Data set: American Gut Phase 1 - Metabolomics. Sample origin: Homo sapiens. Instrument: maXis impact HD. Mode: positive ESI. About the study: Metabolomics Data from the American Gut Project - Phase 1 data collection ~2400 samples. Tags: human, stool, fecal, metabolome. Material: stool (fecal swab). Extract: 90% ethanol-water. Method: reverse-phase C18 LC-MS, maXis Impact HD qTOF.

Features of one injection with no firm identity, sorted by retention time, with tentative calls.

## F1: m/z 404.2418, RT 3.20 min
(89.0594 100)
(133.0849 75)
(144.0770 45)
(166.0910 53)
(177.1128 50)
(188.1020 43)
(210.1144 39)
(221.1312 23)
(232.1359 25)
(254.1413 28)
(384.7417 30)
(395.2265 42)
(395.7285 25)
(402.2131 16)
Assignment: By mass alone: 89.0594 C4H9O2+.

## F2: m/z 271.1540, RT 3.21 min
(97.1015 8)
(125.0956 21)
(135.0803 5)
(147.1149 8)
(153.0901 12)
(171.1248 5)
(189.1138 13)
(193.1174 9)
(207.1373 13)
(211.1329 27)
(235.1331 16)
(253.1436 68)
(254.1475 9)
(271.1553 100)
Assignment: Neutral losses: H2O to 253.1436, 2 H2O to 235.1331, C2H4O2 to 211.1329, C6H10O4 to 125.0956. Tentative formulas, best first: C14H23O5+ 0.88. If right, neutral C14H22O5, [M+H]+. Under C14H23O5+: main product ions: 253.1436 C14H21O4+, 235.1331 C14H19O3+, 211.1329 C12H19O3+, 207.1373 C13H19O2+, 153.0901 C9H13O2+, 135.0803 C9H11O+, 125.0956 C8H13O+, 97.1015 C7H13+.

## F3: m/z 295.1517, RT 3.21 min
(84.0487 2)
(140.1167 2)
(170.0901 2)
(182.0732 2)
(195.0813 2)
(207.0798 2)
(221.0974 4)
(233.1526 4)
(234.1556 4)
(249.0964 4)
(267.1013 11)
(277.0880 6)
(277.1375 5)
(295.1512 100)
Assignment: Not annotated.

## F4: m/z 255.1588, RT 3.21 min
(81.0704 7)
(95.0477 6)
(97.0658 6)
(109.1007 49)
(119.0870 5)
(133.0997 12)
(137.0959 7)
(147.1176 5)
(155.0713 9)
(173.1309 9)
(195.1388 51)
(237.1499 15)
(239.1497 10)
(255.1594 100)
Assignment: Ion formula probably C14H23O4+.

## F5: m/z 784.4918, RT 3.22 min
(87.0441 5) (C4H7O2+)
(89.0594 37) (C4H9O2+ from *CCOCCO)
(103.0407 5)
(133.0857 37) (C6H13O3+ from *CCOCCOCCO)
(175.0950 6)
(177.1104 18)
(285.0982 4) (C16H15NO4+•)
(303.1701 4)
(377.2287 5)
(767.4669 14)
(768.4681 5)
(781.4216 6)
(782.4447 5)
(784.4899 100) (C34H74NO18+ (precursor))
Assignment: Likely HO-PEG17-OH, OCCOCCOCCOCCOCCOCCOCCOCCOCCOCCOCCOCCOCCOCCOCCOCCOCCO (C34H70O18, [M+NH4]+). A better scan would help confirm this.
Chance of each structure for C34H70O18 [M+NH4]+: HO-PEG17-OH, OCCOCCOCCOCCOCCOCCOCCOCCOCCOCCOCCOCCOCCOCCOCCOCCOCCO, p=0.80 | not listed, p=0.20

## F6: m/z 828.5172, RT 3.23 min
(87.0434 4) (C4H7O2+)
(89.0598 28) (C4H9O2+)
(131.0811 2)
(133.0849 34) (C6H13O3+)
(134.0893 2)
(175.0953 4) (C8H15O4+)
(177.1126 14) (C8H17O4+)
(178.1163 2)
(183.1129 3)
(221.1361 3)
(223.1243 3)
(811.4927 14)
(812.4936 3)
(828.5168 100) (C36H78NO19+ (precursor))
Assignment: Tentatively OCCOCCOCCOCCOCCOCCOCCOCCOCCOCCOCCOCCOCCOCCOCCOCCOCCOCCO (C36H74O19, [M+NH4]+). A better scan would help confirm this.
Chance of each structure for C36H74O19 [M+NH4]+: OCCOCCOCCOCCOCCOCCOCCOCCOCCOCCOCCOCCOCCOCCOCCOCCOCCOCCO, p=0.65 | not listed, p=0.35

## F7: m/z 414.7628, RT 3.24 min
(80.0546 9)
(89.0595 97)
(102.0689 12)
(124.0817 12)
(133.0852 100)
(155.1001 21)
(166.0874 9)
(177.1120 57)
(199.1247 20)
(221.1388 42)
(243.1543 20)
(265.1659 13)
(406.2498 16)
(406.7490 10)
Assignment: By mass alone: 89.0595 C4H9O2+.

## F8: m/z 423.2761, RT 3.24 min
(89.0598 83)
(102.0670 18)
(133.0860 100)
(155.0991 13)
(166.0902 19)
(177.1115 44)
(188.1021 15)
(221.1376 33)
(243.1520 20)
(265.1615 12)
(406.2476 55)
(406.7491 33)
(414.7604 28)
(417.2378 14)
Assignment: By mass alone: 133.0860 C6H13O3+, 89.0598 C4H9O2+.

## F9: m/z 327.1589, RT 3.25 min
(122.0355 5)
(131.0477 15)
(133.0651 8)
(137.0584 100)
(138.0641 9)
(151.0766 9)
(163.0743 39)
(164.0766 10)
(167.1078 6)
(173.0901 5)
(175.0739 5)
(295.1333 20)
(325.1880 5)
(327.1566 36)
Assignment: Composition C20H23O4+; not identified further. A better scan would help confirm this.

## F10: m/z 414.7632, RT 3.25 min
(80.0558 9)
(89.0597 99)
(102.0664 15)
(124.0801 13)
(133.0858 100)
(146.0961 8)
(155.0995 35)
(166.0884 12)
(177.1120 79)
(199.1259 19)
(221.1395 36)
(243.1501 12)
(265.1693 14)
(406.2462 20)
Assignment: By mass alone: 146.0961 C10H12N+, 133.0858 C6H13O3+, 89.0597 C4H9O2+.

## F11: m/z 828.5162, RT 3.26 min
(87.0434 4) (C4H7O2+)
(89.0594 28) (C4H9O2+)
(121.0965 3)
(125.0610 5)
(131.0665 4)
(133.0856 50) (C6H13O3+)
(134.0905 6)
(147.1196 3)
(155.0680 4)
(177.1113 11) (C8H17O4+)
(221.1347 5)
(811.4911 8) (C36H75O19+ (loss of NH3))
(812.4929 4)
(828.5136 100) (C36H78NO19+ (precursor))
Assignment: Tentatively OCCOCCOCCOCCOCCOCCOCCOCCOCCOCCOCCOCCOCCOCCOCCOCCOCCOCCO (C36H74O19, [M+NH4]+). A better scan would help confirm this.
Chance of each structure for C36H74O19 [M+NH4]+: OCCOCCOCCOCCOCCOCCOCCOCCOCCOCCOCCOCCOCCOCCOCCOCCOCCOCCO, p=0.65 | not listed, p=0.35

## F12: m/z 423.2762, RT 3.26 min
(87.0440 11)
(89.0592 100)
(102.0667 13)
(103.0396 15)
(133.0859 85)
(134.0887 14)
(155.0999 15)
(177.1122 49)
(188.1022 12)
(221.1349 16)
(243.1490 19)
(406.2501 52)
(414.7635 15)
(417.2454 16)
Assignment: Neutral losses: NH3 to 406.2501. By mass alone: 133.0859 C6H13O3+, 103.0396 C4H7O3+, 89.0592 C4H9O2+, 87.0440 C4H7O2+.

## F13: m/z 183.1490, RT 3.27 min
(97.0681 3)
(101.0587 3)
(109.0653 2)
(131.0861 2)
(135.1178 3)
(136.0774 4)
(141.9624 3)
(147.9680 2)
(151.0519 3)
(156.1373 100) (C9H18NO+ (loss of HCN))
(159.9665 2)
(164.0705 15)
(165.0921 4)
(183.1485 67) (C10H19N2O+ (precursor))
Assignment: Likely formula C10H18N2O ([M+H]+, ion C10H19N2O+). A better scan would help confirm this.

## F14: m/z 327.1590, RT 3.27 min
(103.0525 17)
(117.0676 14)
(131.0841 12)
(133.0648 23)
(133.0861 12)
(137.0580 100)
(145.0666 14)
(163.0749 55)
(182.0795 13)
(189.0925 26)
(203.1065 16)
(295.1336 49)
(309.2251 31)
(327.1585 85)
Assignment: Composition C20H23O4+; not identified further.

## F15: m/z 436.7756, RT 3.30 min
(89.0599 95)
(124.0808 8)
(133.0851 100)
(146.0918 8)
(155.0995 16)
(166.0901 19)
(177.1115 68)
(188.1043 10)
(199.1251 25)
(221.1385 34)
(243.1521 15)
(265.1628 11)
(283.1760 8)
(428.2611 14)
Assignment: By mass alone: 146.0918 C5H12N3O2+, 89.0599 C4H9O2+.

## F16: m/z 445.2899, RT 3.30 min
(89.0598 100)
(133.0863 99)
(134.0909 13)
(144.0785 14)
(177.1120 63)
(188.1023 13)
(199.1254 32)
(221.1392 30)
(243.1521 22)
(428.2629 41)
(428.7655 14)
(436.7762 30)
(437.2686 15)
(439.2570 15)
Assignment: Neutral losses: NH3 to 428.2629. By mass alone: 133.0863 C6H13O3+, 89.0598 C4H9O2+.

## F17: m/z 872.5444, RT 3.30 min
(81.0336 4) (C5H5O+)
(83.0495 4) (C5H7O+)
(87.0440 7) (C4H7O2+)
(89.0593 38) (C4H9O2+)
(133.0865 56) (C6H13O3+)
(157.0975 4)
(167.1077 5)
(175.0961 7) (C8H15O4+)
(177.1119 17) (C8H17O4+)
(221.1285 6)
(375.1839 4) (C14H31O11+)
(405.2337 4)
(855.5141 14) (C38H79O20+ (loss of NH3))
(872.5437 100) (C38H82NO20+ (precursor))
Assignment: Tentatively OCCOCCOCCOCCOCCOCCOCCOCCOCCOCCOCCOCCOCCOCCOCCOCCOCCOCCOCCO (C38H78O20, [M+NH4]+). Class: Organooxygen compounds. A better scan would help confirm this.
Chance of each structure for C38H78O20 [M+NH4]+: OCCOCCOCCOCCOCCOCCOCCOCCOCCOCCOCCOCCOCCOCCOCCOCCOCCOCCOCCO, p=0.67 | not listed, p=0.33

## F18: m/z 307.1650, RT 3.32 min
(122.0599 52) (C7H8NO+)
(138.0919 51) (C8H12NO+)
(140.1065 13) (C8H14NO+)
(150.0554 56) (C8H8NO2+)
(164.0695 17) (C9H10NO2+)
(174.0914 13) (C11H12NO+)
(202.1227 22) (C13H16NO+)
(230.1176 21) (C14H16NO2+ (loss of C2H7NO2))
(244.1301 18)
(272.1280 33) (C16H18NO3+ (loss of H2O + NH3))
(289.1528 100)
(290.1400 53)
(291.1407 13)
(307.1653 84) (C16H23N2O4+ (precursor))
Assignment: Likely formula C16H22N2O4 ([M+H]+, ion C16H23N2O4+).

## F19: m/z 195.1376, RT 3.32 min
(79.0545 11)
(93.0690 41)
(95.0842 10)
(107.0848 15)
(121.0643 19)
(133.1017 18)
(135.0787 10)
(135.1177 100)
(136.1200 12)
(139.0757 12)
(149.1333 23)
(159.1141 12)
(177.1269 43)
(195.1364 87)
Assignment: Composition C12H19O2+; not identified further. This ion alone may not settle the call.

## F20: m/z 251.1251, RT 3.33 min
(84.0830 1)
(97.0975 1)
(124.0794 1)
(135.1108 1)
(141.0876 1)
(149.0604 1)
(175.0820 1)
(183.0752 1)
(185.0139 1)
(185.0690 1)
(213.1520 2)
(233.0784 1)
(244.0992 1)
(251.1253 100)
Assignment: Composition C12H20NaO4+; not identified further. This ion alone may not settle the call.

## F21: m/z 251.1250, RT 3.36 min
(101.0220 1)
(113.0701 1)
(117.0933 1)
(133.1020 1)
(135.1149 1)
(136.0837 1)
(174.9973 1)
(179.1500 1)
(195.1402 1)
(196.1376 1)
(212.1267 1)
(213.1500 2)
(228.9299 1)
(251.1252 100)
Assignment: Composition C12H20NaO4+; not identified further. This ion alone may not settle the call.

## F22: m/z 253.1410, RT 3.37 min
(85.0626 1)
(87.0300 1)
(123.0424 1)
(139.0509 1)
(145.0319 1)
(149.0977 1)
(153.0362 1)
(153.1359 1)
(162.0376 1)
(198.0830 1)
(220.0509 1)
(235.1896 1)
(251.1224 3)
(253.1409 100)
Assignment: Composition C12H22NaO4+; not identified further. A better scan would help confirm this.

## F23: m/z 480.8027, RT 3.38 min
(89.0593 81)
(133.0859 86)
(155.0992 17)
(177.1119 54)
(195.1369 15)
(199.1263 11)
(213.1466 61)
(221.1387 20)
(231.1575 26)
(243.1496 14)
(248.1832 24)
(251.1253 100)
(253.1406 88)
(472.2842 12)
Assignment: By mass alone: 133.0859 C6H13O3+, 89.0593 C4H9O2+.

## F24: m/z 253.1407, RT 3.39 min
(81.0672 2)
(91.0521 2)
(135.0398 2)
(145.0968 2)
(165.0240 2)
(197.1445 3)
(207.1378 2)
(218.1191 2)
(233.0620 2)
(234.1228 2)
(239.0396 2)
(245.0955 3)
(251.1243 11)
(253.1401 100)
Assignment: Likely formula C12H22O4 ([M+Na]+, ion C12H22NaO4+).

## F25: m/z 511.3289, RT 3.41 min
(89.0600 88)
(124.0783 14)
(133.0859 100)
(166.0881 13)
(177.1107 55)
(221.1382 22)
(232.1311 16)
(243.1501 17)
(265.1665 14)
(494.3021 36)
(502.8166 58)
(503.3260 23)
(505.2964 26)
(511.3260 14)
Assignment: Neutral losses: NH3 to 494.3021. By mass alone: 133.0859 C6H13O3+, 89.0600 C4H9O2+.

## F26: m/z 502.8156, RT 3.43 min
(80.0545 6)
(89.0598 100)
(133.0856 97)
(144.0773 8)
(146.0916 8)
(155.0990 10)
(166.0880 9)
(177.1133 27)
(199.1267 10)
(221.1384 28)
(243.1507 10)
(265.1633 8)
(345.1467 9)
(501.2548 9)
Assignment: By mass alone: 146.0916 C5H12N3O2+, 133.0856 C6H13O3+, 89.0598 C4H9O2+.

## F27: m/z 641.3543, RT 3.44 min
(126.0912 4) (C7H12NO+)
(150.0914 12) (C9H12NO+)
(168.1008 28) (C9H14NO2+)
(169.1045 4)
(178.0865 13) (C10H12NO2+)
(196.0964 17) (C10H14NO3+)
(275.1757 10) (C16H23N2O2+)
(293.1867 9) (C16H25N2O3+)
(303.1691 24) (C17H23N2O3+)
(304.1729 5)
(319.1643 4) (C17H23N2O4+)
(321.1801 100) (C17H25N2O4+)
(322.1838 19)
(641.3544 6) (C34H49N4O8+ (precursor))
Assignment: Ion formula probably C34H49N4O8+. This ion alone may not settle the call.

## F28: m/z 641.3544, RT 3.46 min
(126.0911 4) (C7H12NO+)
(136.0762 4) (C8H10NO+)
(150.0914 11) (C9H12NO+)
(168.1013 20) (C9H14NO2+)
(178.0856 13) (C10H12NO2+)
(196.0959 12) (C10H14NO3+)
(261.1593 3)
(275.1743 10) (C16H23N2O2+)
(293.1846 10) (C16H25N2O3+)
(303.1695 25) (C17H23N2O3+)
(304.1719 4)
(321.1808 100) (C17H25N2O4+)
(322.1842 19)
(641.3560 6) (C34H49N4O8+ (precursor))
Assignment: Ion formula probably C34H49N4O8+. This ion alone may not settle the call.

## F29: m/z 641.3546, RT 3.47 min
(126.0900 5)
(150.0915 11) (C9H12NO+)
(168.1017 24) (C9H14NO2+)
(178.0855 13) (C10H12NO2+)
(196.0960 14) (C10H14NO3+)
(233.1654 3)
(275.1741 6) (C16H23N2O2+)
(293.1863 7) (C16H25N2O3+)
(303.1706 19) (C17H23N2O3+)
(304.1711 5)
(321.1803 100) (C17H25N2O4+)
(322.1851 20)
(639.3407 4)
(641.3525 8) (C34H49N4O8+ (precursor))
Assignment: Ion formula probably C34H49N4O8+. This ion alone may not settle the call.
